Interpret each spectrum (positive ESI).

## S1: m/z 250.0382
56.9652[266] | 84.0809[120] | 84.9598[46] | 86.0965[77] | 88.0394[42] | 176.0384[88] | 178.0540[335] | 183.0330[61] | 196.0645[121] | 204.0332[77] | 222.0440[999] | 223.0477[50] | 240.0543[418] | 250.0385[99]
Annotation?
Reads as calcium adduct ion (CaC10H12NO4+). (p = 0.94). Retention 27 s.

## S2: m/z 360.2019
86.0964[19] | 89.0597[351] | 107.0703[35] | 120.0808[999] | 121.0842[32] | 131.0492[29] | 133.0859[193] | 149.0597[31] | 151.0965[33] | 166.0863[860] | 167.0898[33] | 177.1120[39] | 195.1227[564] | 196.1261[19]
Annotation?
Ranked ion formulas (unconfirmed): C17H30NO7+ (score 0.85, explains 91%). Assuming C17H30NO7+: main product ions: 195.1227 C8H19O5+, 166.0863 C9H12NO2+, 89.0597 C4H9O2+. Retention 25 s.

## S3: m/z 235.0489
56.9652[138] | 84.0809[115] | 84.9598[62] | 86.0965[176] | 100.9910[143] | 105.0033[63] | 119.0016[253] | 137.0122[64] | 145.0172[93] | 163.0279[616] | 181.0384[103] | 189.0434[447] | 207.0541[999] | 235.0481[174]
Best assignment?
Likely metal adduct ion. This scan alone may not settle the call. (p = 0.88). Retention 25 s.

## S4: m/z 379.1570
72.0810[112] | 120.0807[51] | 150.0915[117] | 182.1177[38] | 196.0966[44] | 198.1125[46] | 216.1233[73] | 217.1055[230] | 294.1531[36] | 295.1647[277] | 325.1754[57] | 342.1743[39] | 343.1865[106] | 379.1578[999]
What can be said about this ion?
Neutral losses: C6H10O5 to 217.1055. Fragments with one fitting formula: 150.0915 C9H12NO+, 120.0807 C8H10N+, 72.0810 C4H10N+. Possible markers: 120.0807 (phenylalanine immonium). Retention 29 s.

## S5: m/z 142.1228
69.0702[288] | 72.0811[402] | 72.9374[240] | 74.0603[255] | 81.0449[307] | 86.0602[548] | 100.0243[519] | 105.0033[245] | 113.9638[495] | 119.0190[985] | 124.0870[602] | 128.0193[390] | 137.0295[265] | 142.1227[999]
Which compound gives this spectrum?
Likely formula C8H15NO ([M+H]+, ion C8H16NO+). Retention 24 s.

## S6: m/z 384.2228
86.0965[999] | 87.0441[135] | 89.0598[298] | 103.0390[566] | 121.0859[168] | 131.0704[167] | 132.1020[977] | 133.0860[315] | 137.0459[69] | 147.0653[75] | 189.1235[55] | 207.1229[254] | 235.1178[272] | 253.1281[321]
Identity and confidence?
Ranked ion formulas (unconfirmed): C16H34NO9+ (score 0.51, explains 90%). Assuming C16H34NO9+: fragments: 253.1281 C10H21O7+, 235.1178 C10H19O6+, 207.1229 C9H19O5+, 147.0653 C6H11O4+, 131.0704 C6H11O3+, 121.0859 C5H13O3+, 103.0390 C4H7O3+, 89.0598 C4H9O2+, 87.0441 C4H7O2+. Retention 25 s.

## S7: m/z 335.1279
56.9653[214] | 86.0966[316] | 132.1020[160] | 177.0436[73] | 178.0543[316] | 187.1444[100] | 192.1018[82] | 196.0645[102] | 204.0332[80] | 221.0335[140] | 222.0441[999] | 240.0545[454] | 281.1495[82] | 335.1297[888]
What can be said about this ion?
Fragments with one fitting formula: 86.0966 C5H12N+. Possible markers: 86.0966 (leucine or isoleucine immonium). Retention 25 s.

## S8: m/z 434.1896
70.0655[87] (C4H8N+) | 72.0811[205] (C4H10N+) | 86.0965[99] (C5H12N+) | 127.0866[165] (C6H11N2O+) | 132.1020[59] (C6H14NO2+) | 137.0458[238] | 169.0972[406] (C8H13N2O2+) | 201.0692[256] | 306.1298[61] (C12H24N3O2S2+) | 319.1540[85] | 320.1575[142] (C12H26N5OS2+) | 323.1568[130] (C12H27N4O2S2+) | 416.1784[66] (C17H30N5O3S2+ loss of H2O) | 434.1888[999] (precursor)
Best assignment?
Likely formula C17H31N5O4S2 ([M+H]+, ion C17H32N5O4S2+). (p = 0.83). Retention 24 s.

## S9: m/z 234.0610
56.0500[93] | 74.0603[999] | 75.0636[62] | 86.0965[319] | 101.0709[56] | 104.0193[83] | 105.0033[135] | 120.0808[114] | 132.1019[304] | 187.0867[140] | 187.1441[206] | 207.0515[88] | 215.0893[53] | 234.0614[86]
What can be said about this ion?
Fragments with one fitting formula: 74.0603 C3H8NO+, 56.0500 C3H6N+. Ranked ion formulas (unconfirmed): C9H16NO2S2+ (score 0.23, explains 55%). Retention 29 s.

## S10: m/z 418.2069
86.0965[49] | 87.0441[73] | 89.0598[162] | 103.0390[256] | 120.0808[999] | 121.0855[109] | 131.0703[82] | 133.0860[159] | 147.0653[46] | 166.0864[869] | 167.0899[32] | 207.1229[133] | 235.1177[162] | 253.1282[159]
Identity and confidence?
Ranked ion formulas (unconfirmed): C19H32NO9+ (score 0.72, explains 95%). The first would be C19H28O9 as [M+NH4]+. Assuming C19H32NO9+: fragment formulas: 253.1282 C10H21O7+, 235.1177 C10H19O6+, 207.1229 C9H19O5+, 166.0864 C9H12NO2+, 147.0653 C6H11O4+, 131.0703 C6H11O3+, 103.0390 C4H7O3+, 89.0598 C4H9O2+, 87.0441 C4H7O2+. Retention 28 s.

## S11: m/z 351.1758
86.0965[323] (C5H12N+) | 116.0707[76] (C5H10NO2+) | 120.0808[248] (C8H10N+) | 154.0500[166] (C7H8NO3+) | 157.1339[67] (C8H17N2O+) | 164.1072[195] (C10H14NO+) | 166.0865[102] (C9H12NO2+) | 189.1234[184] (C8H17N2O3+) | 221.1286[85] (C12H17N2O2+) | 230.1387[69] (C11H20NO4+) | 267.1338[999] (C13H19N2O4+ loss of CH8O4) | 297.1438[183] (C14H21N2O5+ loss of 3 H2O) | 315.1546[309] (C14H23N2O6+ loss of 2 H2O) | 333.1654[92] (C14H25N2O7+ loss of H2O)
Best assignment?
Likely formula C14H26N2O8 ([M+H]+, ion C14H27N2O8+). This scan alone may not settle the call. (p = 0.80). Retention 30 s.

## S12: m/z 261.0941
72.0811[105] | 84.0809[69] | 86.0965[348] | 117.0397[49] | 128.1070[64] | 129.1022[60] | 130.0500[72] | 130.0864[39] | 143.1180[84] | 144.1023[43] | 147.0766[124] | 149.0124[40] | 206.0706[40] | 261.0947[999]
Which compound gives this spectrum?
Fragments with one fitting formula: 130.0500 C5H8NO3+, 86.0965 C5H12N+, 84.0809 C5H10N+, 72.0811 C4H10N+. Possible markers: 86.0965 (leucine or isoleucine immonium), 84.0809 (lysine or pipecolate immonium). Retention 21 s.

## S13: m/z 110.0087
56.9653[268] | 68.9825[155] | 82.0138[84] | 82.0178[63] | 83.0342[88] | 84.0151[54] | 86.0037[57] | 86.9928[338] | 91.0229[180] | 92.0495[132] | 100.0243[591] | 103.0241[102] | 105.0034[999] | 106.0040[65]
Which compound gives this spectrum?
Reads as magnesium adduct ion (MgC3H4NO2+). (p = 0.82). Retention 21 s.

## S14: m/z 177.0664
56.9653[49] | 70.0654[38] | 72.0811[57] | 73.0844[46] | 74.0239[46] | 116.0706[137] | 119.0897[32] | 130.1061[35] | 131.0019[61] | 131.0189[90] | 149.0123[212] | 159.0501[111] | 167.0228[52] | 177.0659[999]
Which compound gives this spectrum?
No confident match or formula. Retention 22 s.

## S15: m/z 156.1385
58.0656[440] (C3H8N+ loss of C6H10O) | 70.0654[645] (C4H8N+ loss of C5H10O) | 72.0811[531] (C4H10N+ loss of C5H8O) | 86.0840[383] | 88.0758[246] (C4H10NO+ loss of C5H8) | 96.0808[320] (C6H10N+ loss of C3H8O) | 105.0033[248] | 110.0713[694] | 128.0193[339] | 133.0345[279] | 139.1230[500] | 140.1070[636] (C8H14NO+ loss of CH4) | 147.0502[760] | 156.1384[999] (precursor)
What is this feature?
Best ion formula, uncertain: C9H18NO+. (p = 0.83). Retention 25 s.
Ranked candidates for C9H17NO [M+H]+: 2-(1-pyrrolidinyl)-3-pentanone, CCC(=O)C(C)N1CCCC1 0.08; 3-[cyclopropyl(ethyl)amino]butan-2-one, CCN(C1CC1)C(C)C(C)=O 0.04; something else 0.88

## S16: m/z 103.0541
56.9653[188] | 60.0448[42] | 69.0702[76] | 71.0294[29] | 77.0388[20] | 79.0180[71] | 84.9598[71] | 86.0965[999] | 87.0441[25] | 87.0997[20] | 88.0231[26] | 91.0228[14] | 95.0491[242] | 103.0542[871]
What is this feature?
Unassigned. Retention 30 s.

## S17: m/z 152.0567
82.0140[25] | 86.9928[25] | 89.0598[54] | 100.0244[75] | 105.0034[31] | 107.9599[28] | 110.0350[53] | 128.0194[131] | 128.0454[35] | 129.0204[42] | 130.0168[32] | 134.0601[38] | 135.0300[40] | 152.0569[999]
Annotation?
Ion formula C5H6N5O+; adduct and structure open. Retention 21 s.

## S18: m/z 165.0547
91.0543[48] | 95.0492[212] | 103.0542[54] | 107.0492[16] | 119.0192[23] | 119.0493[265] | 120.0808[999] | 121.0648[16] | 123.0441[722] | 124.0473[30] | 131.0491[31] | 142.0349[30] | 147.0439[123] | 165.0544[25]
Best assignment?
Neutral losses: H2O to 147.0439, C2H2O to 123.0441, CH2O2 to 119.0493. Fragments with one fitting formula: 103.0542 C8H7+. Retention 22 s.

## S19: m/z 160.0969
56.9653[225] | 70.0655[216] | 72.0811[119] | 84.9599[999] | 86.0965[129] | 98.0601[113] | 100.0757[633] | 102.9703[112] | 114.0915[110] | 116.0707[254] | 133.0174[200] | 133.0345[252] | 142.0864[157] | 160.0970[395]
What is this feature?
Ion formula C7H14NO3+; adduct and structure open. Retention 21 s.

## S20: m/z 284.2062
70.0654[110] | 86.0966[60] | 89.0598[999] (C4H9O2+) | 107.0704[30] | 116.0706[69] | 133.0860[729] | 141.1022[63] | 142.1227[129] | 151.0966[64] (C6H15O4+) | 169.0973[60] | 177.1122[117] | 195.1229[99] (C8H19O5+ loss of C4H11NO) | 239.1490[939] (C10H23O6+ loss of C2H7N) | 240.1522[47]
Best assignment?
[M+NH4]+ of C12H26O6; best candidate, uncertain: 3,6,9,12,15-Pentaoxaheptadecan-1-ol, CCOCCOCCOCCOCCOCCO. Class: Organooxygen compounds. (p = 0.53). Retention 28 s.
Ranked candidates for C12H26O6 [M+NH4]+: 3,6,9,12,15-Pentaoxaheptadecan-1-ol, CCOCCOCCOCCOCCOCCO 0.53; something else 0.47

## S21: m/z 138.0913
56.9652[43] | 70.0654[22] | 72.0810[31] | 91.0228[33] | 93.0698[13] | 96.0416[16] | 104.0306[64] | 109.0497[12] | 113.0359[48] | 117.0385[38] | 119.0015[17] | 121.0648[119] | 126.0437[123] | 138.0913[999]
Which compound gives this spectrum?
Ion formula C8H12NO+; adduct and structure open. This scan alone may not settle the call. Retention 28 s.

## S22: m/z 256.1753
87.0441[17] | 89.0597[999] (C4H9O2+) | 90.0630[20] | 107.0703[18] | 110.0713[88] | 133.0859[581] | 134.0891[20] | 151.0965[46] (C6H15O4+) | 177.1121[82] (C8H17O4+ loss of C2H9NO2) | 195.1241[36] | 197.1286[31] | 239.1490[478] (C10H23O6+ loss of NH3) | 240.1524[29] | 256.1764[37] (precursor)
Best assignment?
[M+NH4]+ of C10H22O6; probably pentaethylene glycol, OCCOCCOCCOCCOCCO or a near isomer. Class: Organooxygen compounds. (p = 0.75). Retention 29 s.
Ranked candidates for C10H22O6 [M+NH4]+: pentaethylene glycol, OCCOCCOCCOCCOCCO 0.45; something else 0.55

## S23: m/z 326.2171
86.0965[780] (C5H12N+) | 87.0997[18] | 89.0598[711] (C4H9O2+) | 90.0632[14] | 107.0703[65] (C4H11O3+) | 132.1020[771] (C6H14NO2+) | 133.0860[373] | 134.0892[12] | 151.0966[59] (C6H15O4+) | 177.1123[74] (C8H17O4+) | 195.1228[999] (C8H19O5+) | 196.1261[45]
Which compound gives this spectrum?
Best ion formula, uncertain: C14H32NO7+. Another ion of the same compound would help confirm this. (p = 0.77). Retention 22 s.

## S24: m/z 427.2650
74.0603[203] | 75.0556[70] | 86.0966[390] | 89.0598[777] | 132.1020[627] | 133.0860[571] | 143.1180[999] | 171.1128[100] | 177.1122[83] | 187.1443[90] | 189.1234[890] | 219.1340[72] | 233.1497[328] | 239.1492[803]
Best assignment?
Fragments with one fitting formula: 89.0598 C4H9O2+, 86.0966 C5H12N+, 75.0556 C2H7N2O+, 74.0603 C3H8NO+. Possible markers: 89.0598 (polyethylene glycol unit), 86.0966 (leucine or isoleucine immonium). Ranked ion formulas (unconfirmed): C18H39N2O9+ (score 0.09, explains 98%). Retention 30 s.

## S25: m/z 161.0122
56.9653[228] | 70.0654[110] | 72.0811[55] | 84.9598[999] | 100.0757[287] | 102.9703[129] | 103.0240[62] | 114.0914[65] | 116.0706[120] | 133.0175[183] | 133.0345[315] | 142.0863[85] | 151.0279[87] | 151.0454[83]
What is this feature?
Likely metal adduct ion. (p = 0.52). Retention 21 s.

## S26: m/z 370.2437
86.0965[303] (C5H12N+) | 89.0598[999] (C4H9O2+) | 107.0705[27] | 120.0808[29] | 129.1023[30] | 132.1020[223] (C6H14NO2+) | 133.0860[702] | 151.0966[61] (C6H15O4+) | 152.0568[51] | 177.1123[106] (C8H17O4+) | 195.1230[48] (C8H19O5+) | 222.0444[30] | 239.1490[802] (C10H23O6+) | 240.1522[41]
Which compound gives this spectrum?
Best ion formula, uncertain: C16H36NO8+. Another ion of the same compound would help confirm this. (p = 0.81). Retention 26 s.

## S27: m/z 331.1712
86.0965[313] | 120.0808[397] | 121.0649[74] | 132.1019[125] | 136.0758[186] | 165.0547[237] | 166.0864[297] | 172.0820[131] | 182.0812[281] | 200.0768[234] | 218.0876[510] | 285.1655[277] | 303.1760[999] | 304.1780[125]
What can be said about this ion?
Neutral losses: CO to 303.1760, CH2O2 to 285.1655. Fragments with one fitting formula: 120.0808 C8H10N+, 86.0965 C5H12N+. Possible markers: 120.0808 (phenylalanine immonium), 86.0965 (leucine or isoleucine immonium). Retention 24 s.

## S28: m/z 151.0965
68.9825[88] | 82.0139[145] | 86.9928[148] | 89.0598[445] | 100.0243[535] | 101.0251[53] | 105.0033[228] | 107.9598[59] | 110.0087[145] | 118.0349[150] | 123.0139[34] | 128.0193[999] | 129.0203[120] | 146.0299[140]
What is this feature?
Ion formula C6H15O4+; adduct and structure open. Some main peaks are unassigned, so the spectrum may be mixed. Retention 26 s.

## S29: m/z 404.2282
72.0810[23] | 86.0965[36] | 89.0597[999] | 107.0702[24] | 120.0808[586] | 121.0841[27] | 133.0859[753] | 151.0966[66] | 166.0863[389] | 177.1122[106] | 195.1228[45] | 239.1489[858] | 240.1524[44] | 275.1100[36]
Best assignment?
Ranked ion formulas (unconfirmed): C19H34NO8+ (score 0.67, explains 89%). The first would be C19H30O8 as [M+NH4]+. Assuming C19H34NO8+: main product ions: 239.1489 C10H23O6+, 195.1228 C8H19O5+, 177.1122 C8H17O4+, 166.0863 C9H12NO2+, 151.0966 C6H15O4+, 89.0597 C4H9O2+. Retention 28 s.

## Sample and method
Sample origin: Homo sapiens
MS platform: Q Exactive
Study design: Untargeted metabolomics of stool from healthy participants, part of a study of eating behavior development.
Material: stool
Method: C18 RP-UHPLC, Q Exactive, positive mode
Clinical group: healthy
Extract: ethanol-water (9:1)
Study: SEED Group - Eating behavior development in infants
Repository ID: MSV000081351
